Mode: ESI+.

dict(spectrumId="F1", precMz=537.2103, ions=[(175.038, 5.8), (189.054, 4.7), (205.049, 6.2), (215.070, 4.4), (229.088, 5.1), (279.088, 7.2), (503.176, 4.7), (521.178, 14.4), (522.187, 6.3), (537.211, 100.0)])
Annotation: Tentative composition C28H34NaO9+. This scan alone may not settle the call. RT 317 s.

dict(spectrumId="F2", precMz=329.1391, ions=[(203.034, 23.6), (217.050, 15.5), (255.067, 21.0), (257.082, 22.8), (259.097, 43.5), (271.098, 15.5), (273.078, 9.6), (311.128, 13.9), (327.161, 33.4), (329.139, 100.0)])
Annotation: Ion formula C19H21O5+; adduct and structure open. RT 334 s.

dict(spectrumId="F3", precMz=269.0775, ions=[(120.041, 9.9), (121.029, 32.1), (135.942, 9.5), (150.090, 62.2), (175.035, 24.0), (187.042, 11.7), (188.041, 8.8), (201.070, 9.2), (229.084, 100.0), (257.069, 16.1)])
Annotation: Tentative composition C14H14NaO4+. This scan alone may not settle the call. Estimated probability 0.84. RT 325 s.
Annotated peaks: m/z 121.029 C7H5O2+

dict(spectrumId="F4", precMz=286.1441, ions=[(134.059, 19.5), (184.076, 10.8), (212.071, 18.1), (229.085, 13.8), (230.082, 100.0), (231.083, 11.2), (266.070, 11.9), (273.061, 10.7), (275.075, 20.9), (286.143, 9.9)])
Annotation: C17H20NO3+; most likely C17H19NO3 as [M+H]+. No structure assigned. Estimated probability 0.88. RT 333 s.
Annotated peaks: m/z 286.143 C17H20NO3+ precursor | m/z 230.082 C13H12NO3+ (loss of C4H8) | m/z 229.085 C14H13O3+ (loss of C3H7N) | m/z 212.071 C13H10NO2+ (loss of C4H10O) | m/z 184.076 C12H10NO+ | m/z 134.059 C8H8NO+

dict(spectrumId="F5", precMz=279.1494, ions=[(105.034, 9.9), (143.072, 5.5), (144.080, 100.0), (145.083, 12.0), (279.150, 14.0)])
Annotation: C18H19N2O+; most likely C18H18N2O as [M+H]+. No structure assigned. This scan alone may not settle the call. Estimated probability 0.82. RT 295 s.
Ranked candidates for C18H18N2O [M+H]+: N-[2-(1H-indol-3-yl)ethyl]-2-phenylacetamide, O=C(Cc1ccccc1)NCCc1c[nH]c2ccccc12: 0.16 | other: 0.84
Annotated peaks: m/z 279.150 C18H19N2O+ precursor | m/z 144.080 C10H10N+ | m/z 105.034 C7H5O+

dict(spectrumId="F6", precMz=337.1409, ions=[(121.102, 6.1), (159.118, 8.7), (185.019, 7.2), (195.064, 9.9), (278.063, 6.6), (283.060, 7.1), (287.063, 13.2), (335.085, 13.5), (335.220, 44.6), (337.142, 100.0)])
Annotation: Tentative composition C19H22NaO4+. RT 368 s.

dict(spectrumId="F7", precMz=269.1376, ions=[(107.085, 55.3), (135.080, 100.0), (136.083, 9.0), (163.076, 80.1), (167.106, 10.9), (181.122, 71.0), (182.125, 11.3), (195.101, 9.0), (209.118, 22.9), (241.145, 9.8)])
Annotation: Tentative composition C14H21O5+. This scan alone may not settle the call. Estimated probability 0.84. RT 332 s.
Annotated peaks: m/z 209.118 C12H17O3+ (loss of C2H4O2) | m/z 195.101 C11H15O3+ (loss of C3H6O2) | m/z 181.122 C11H17O2+ (loss of C3H4O3) | m/z 167.106 C10H15O2+ | m/z 163.076 C10H11O2+ | m/z 135.080 C9H11O+ | m/z 107.085 C8H11+

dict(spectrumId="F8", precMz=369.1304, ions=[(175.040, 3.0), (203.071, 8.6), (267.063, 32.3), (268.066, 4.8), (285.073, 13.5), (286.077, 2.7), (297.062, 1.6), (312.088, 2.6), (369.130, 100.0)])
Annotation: Tentatively CC(C)CC(=O)OC1c2c(ccc3ccc(=O)oc23)OC(C)(C)C1O or a related isomer (C19H22O6, [M+Na]+). Likely class: Coumarins and derivatives. Estimated probability 0.51. RT 346 s.
Ranked candidates for C19H22O6 [M+Na]+: CCC(C)C(=O)OC1c2c(ccc3ccc(=O)oc23)OC(C)(C)C1O: 0.08 | CC(C)CC(=O)OC1c2c(ccc3ccc(=O)oc23)OC(C)(C)C1O: 0.04 | CCC(C)C(=O)OC1C(O)c2c(ccc3ccc(=O)oc23)OC1(C)C: 0.04 | other: 0.84
Annotated peaks: m/z 369.130 C19H22NaO6+ precursor | m/z 285.073 C14H14NaO5+ (loss of C5H8O) | m/z 267.063 C14H12NaO4+ | m/z 175.040 C10H7O3+

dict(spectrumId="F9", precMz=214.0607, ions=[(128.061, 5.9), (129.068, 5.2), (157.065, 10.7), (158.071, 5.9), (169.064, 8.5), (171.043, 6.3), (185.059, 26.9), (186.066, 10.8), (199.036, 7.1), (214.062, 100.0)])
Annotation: Losses from the precursor: CO to 186.066, C3H2O3 to 128.061. By mass alone: 158.071 C9H8N3+. RT 324 s.

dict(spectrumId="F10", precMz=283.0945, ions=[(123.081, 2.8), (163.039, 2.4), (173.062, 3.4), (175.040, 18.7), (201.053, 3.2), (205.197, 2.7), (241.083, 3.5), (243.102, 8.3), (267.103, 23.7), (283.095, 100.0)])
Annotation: C15H16NaO4+; most likely C15H16O4 as [M+Na]+. No structure assigned. Another ion of the same compound would help confirm this. Estimated probability 0.92. RT 306 s.
Annotated peaks: m/z 283.095 C15H16NaO4+ precursor | m/z 243.102 C15H15O3+ (loss of HNaO) | m/z 241.083 C13H14NaO3+ (loss of C2H2O) | m/z 175.040 C10H7O3+ | m/z 163.039 C9H7O3+ | m/z 123.081 C8H11O+

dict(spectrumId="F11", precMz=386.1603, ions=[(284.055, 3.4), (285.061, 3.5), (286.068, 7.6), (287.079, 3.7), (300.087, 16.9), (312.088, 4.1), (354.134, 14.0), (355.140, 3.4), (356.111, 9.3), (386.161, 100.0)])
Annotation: C21H24NO6+; most likely C21H23NO6 as [M+H]+. No structure assigned. This scan alone may not settle the call. Estimated probability 0.85. RT 311 s.
Annotated peaks: m/z 386.161 C21H24NO6+ precursor | m/z 356.111 C19H18NO6+ (loss of C2H6) | m/z 354.134 C20H20NO5+ (loss of CH4O) | m/z 300.087 C16H14NO5+ (loss of C5H10O) | m/z 287.079 C15H13NO5+• | m/z 284.055 C15H10NO5+

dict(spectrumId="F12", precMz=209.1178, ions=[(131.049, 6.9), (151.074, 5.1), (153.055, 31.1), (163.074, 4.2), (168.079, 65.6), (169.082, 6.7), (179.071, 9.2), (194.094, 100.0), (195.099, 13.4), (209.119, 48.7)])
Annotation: Ion formula C12H17O3+; adduct and structure open. Likely class: Phenol ethers. Estimated probability 1.00. RT 309 s.
Annotated peaks: m/z 209.119 C12H17O3+ precursor | m/z 194.094 C11H14O3+• | m/z 179.071 C10H11O3+ (loss of C2H6) | m/z 168.079 C9H12O3+• | m/z 153.055 C8H9O3+ (loss of C4H8) | m/z 131.049 C9H7O+ (loss of C3H10O2)

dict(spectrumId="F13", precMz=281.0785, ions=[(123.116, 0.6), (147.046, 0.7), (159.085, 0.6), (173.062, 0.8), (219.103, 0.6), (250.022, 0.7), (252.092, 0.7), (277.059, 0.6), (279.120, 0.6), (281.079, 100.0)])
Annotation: Tentative composition C15H14NaO4+. This scan alone may not settle the call. RT 302 s.

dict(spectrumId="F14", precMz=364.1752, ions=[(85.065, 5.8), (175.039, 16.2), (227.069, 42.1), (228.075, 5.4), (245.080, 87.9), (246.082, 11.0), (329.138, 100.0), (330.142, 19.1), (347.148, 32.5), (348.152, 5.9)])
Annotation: Tentatively CC(C)CC(=O)OC1C(O)c2c(ccc3ccc(=O)oc23)OC1(C)C or a related isomer (C19H22O6, [M+NH4]+). Likely class: Coumarins and derivatives. Estimated probability 0.51. RT 353 s.
Ranked candidates for C19H22O6 [M+NH4]+: CC(C)CC(=O)OC1C(O)c2c(ccc3ccc(=O)oc23)OC1(C)C: 0.34 | CC(C)CC(=O)OC1c2c(ccc3ccc(=O)oc23)OC(C)(C)C1O: 0.08 | CCC(C)C(=O)OC1C(O)c2c(ccc3ccc(=O)oc23)OC1(C)C: 0.06 | CCC(C)C(=O)OC1c2c(ccc3ccc(=O)oc23)OC(C)(C)C1O: 0.03 | other: 0.49
Annotated peaks: m/z 347.148 C19H23O6+ (loss of NH3) | m/z 329.138 C19H21O5+ (loss of H2O + NH3) | m/z 245.080 C14H13O4+ | m/z 175.039 C10H7O3+ | m/z 85.065 C5H9O+

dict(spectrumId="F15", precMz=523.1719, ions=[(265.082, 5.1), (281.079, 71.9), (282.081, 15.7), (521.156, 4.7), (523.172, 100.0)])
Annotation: C30H28NaO7+; most likely C30H28O7 as [M+Na]+. No structure assigned. Estimated probability 0.83. RT 354 s.
Annotated peaks: m/z 523.172 C30H28NaO7+ precursor | m/z 281.079 C15H14NaO4+ | m/z 265.082 C15H14NaO3+

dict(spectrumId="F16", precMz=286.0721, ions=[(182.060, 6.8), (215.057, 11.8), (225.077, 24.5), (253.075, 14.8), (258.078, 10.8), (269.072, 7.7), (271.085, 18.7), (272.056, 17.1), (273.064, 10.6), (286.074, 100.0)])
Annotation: No annotation. RT 296 s.

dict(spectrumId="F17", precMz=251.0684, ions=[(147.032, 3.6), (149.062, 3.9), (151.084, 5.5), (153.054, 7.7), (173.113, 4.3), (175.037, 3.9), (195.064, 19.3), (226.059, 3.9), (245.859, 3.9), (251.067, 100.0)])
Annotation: Ion formula C14H12NaO3+; adduct and structure open. Another ion of the same compound would help confirm this. RT 356 s.

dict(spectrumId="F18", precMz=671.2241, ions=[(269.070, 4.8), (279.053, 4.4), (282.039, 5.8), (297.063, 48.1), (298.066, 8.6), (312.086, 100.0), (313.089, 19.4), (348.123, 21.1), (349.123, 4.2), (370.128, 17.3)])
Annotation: C36H35N2O11+; most likely C36H34N2O11 as [M+H]+. No structure assigned. Estimated probability 0.73. RT 367 s.
Annotated peaks: m/z 370.128 C20H20NO6+ | m/z 348.123 C21H18NO4+ | m/z 312.086 C17H14NO5+ | m/z 297.063 C16H11NO5+• | m/z 282.039 C15H8NO5+

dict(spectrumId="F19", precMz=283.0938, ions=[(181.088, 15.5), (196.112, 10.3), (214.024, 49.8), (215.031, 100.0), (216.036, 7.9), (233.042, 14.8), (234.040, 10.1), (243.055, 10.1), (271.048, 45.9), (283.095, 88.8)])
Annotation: C15H16NaO4+; most likely C15H16O4 as [M+Na]+. No structure assigned. Estimated probability 0.83. RT 328 s.
Ranked candidates for C15H16O4 [M+Na]+: COc1ccc2ccc(=O)oc2c1OCC=C(C)C: 0.19 | 5-methoxy-8-(3-methylbut-2-enoxy)chromen-2-one, COc1ccc(OCC=C(C)C)c2oc(=O)ccc12: 0.11 | lacinartin, COc1c(OCC=C(C)C)ccc2ccc(=O)oc12: 0.05 | other: 0.65
Annotated peaks: m/z 283.095 C15H16NaO4+ precursor | m/z 215.031 C10H8NaO4+ (loss of C5H8) | m/z 214.024 C10H7NaO4+•

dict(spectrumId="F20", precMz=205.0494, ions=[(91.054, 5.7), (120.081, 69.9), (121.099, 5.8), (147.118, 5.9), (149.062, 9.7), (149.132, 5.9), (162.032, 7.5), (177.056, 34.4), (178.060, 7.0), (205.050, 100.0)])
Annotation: Losses from the precursor: CO to 177.056. By mass alone: 91.054 C7H7+. RT 366 s.

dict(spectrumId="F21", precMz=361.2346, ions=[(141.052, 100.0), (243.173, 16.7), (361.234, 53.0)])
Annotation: Tentative composition C20H34NaO4+. This scan alone may not settle the call. Estimated probability 0.83. RT 358 s.
Annotated peaks: m/z 361.234 C20H34NaO4+ precursor | m/z 243.173 C17H23O+ | m/z 141.052 C5H10NaO3+

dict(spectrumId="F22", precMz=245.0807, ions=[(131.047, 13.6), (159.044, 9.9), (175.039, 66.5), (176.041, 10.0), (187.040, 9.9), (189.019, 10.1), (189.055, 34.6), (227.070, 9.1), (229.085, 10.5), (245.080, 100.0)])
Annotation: Ion formula C14H13O4+; adduct and structure open. This scan alone may not settle the call. Estimated probability 0.98. RT 354 s.
Annotated peaks: m/z 245.080 C14H13O4+ precursor | m/z 227.070 C14H11O3+ (loss of H2O) | m/z 189.055 C11H9O3+ (loss of C3H4O) | m/z 175.039 C10H7O3+ (loss of C4H6O) | m/z 159.044 C10H7O2+ (loss of C4H6O2)

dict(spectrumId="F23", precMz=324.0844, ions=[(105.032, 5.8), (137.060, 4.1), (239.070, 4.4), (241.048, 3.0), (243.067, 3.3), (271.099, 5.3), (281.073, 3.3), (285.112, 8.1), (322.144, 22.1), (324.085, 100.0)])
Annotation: Ion formula C16H15NNaO5+; adduct and structure open. Another ion of the same compound would help confirm this. RT 314 s.

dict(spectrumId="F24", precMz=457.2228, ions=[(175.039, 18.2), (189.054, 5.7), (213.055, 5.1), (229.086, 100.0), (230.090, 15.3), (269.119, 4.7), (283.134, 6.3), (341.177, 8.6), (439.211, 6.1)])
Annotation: C26H33O7+; most likely C26H32O7 as [M+H]+. No structure assigned. Estimated probability 0.74. RT 356 s.
Annotated peaks: m/z 439.211 C26H31O6+ (loss of H2O) | m/z 229.086 C14H13O3+ | m/z 213.055 C13H9O3+ | m/z 189.054 C11H9O3+ | m/z 175.039 C10H7O3+

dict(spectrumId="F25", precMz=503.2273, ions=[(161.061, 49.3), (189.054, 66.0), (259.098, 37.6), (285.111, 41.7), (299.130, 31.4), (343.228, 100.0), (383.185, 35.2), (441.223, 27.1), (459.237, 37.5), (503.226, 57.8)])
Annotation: Tentative composition C27H35O9+. RT 312 s.

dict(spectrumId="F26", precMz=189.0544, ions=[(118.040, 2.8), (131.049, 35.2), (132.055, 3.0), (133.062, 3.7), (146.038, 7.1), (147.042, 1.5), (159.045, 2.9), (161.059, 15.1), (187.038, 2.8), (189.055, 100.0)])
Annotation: Ion formula C11H9O3+; adduct and structure open. This scan alone may not settle the call. Estimated probability 0.98. RT 365 s.
Ranked candidates for C11H10O4 [M+H-H2O]+: 8-(hydroxymethyl)-7-methoxy-2H-chromen-2-one, COc1ccc2ccc(=O)oc2c1CO: 0.10 | other: 0.90
Annotated peaks: m/z 189.055 C11H9O3+ precursor | m/z 161.059 C10H9O2+ (loss of CO) | m/z 159.045 C10H7O2+ (loss of CH2O) | m/z 131.049 C9H7O+ (loss of C2H2O2)

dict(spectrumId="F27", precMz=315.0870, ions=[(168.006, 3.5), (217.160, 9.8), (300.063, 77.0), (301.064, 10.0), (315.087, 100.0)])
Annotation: Tentative composition C17H15O6+. Another ion of the same compound would help confirm this. Estimated probability 0.89. RT 311 s.
Annotated peaks: m/z 315.087 C17H15O6+ precursor | m/z 300.063 C16H12O6+•

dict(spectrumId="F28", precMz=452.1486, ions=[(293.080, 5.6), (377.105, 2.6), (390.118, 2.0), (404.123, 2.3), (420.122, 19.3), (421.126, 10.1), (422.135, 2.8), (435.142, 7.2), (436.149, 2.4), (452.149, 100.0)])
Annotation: Losses from the precursor: CH4O to 420.122. RT 298 s.

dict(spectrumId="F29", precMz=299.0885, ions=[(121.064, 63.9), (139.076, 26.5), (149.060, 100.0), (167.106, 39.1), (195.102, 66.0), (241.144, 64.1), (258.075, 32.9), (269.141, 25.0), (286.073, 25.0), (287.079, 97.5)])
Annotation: Tentative composition C15H16NaO5+. This scan alone may not settle the call. RT 346 s.

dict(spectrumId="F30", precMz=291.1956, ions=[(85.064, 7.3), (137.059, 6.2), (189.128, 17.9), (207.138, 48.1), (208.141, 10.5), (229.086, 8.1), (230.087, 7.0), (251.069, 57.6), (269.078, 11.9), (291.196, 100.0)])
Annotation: Tentative composition C18H27O3+. RT 340 s.

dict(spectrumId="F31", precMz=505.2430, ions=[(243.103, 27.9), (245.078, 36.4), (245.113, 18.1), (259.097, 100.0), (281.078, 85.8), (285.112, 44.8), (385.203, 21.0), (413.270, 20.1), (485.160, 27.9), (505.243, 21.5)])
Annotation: Tentative composition C27H37O9+. RT 303 s.

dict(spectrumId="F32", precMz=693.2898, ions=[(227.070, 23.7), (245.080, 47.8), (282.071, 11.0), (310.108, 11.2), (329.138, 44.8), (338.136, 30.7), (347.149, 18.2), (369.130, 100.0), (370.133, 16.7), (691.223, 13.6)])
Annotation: Ion formula C38H45O12+; adduct and structure open. This scan alone may not settle the call. Estimated probability 0.94. RT 354 s.
Annotated peaks: m/z 347.149 C19H23O6+ | m/z 338.136 C17H22O7+• | m/z 329.138 C19H21O5+ | m/z 245.080 C14H13O4+ | m/z 227.070 C14H11O3+

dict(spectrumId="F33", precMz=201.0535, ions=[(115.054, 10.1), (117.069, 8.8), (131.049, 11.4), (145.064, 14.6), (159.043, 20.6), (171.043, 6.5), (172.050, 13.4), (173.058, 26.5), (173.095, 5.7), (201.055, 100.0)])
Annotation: Ion formula C12H9O3+; adduct and structure open. Possibly formed in the source. RT 326 s.

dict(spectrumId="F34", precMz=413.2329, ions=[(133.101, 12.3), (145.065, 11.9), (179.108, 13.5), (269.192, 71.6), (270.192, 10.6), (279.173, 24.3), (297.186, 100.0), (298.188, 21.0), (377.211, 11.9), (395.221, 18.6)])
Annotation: C25H33O5+; most likely C25H32O5 as [M+H]+. No structure assigned. Estimated probability 0.81. RT 356 s.
Annotated peaks: m/z 395.221 C25H31O4+ (loss of H2O) | m/z 377.211 C25H29O3+ (loss of 2 H2O) | m/z 297.186 C20H25O2+ | m/z 279.173 C20H23O+ | m/z 145.065 C10H9O+ | m/z 133.101 C10H13+

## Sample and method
Organism: Citrus sinensis
Acquired on: maXis 4G
Preparation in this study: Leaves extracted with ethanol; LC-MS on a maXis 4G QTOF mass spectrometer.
Method: maXis 4G LC-MS
Extract: ethanol
Material: leaf
Project: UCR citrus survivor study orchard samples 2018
